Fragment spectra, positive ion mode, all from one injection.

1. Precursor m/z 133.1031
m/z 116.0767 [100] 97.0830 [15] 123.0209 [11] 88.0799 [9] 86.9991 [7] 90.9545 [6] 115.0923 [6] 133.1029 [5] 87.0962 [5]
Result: Precursor loses NH3 to 116.0767, 2 H2O to 97.0830. RT = 0.2 min

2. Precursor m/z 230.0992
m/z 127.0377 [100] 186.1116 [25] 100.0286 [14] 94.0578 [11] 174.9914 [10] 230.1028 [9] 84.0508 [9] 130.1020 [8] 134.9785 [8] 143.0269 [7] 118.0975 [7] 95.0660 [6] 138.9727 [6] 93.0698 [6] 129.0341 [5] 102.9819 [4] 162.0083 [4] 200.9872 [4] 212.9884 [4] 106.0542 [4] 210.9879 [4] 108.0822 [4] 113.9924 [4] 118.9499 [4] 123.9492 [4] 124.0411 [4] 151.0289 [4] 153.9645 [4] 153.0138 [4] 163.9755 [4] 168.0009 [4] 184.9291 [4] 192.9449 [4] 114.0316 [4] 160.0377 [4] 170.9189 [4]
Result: Precursor loses CO2 to 186.1116. RT = 0.4 min

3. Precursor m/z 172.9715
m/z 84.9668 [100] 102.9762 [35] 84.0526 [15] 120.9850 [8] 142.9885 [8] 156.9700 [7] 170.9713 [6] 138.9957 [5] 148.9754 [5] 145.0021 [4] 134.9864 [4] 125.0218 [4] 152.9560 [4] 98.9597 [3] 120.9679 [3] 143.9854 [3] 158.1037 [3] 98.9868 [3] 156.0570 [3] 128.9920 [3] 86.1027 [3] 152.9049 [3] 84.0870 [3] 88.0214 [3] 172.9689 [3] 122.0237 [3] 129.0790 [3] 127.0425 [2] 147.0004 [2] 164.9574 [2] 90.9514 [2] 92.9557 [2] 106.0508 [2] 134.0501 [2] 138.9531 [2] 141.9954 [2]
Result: Likely inorganic or metal-containing ion. Estimated probability 0.80. RT = 0.7 min

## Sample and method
Instrument: impact
Sample metadata: run type: pooled QC; method: aqueous extract, LC-MS positive
Title: Leishmania major ear infection Apr 2017
Tags: cutaneous leishmaniasis, ear
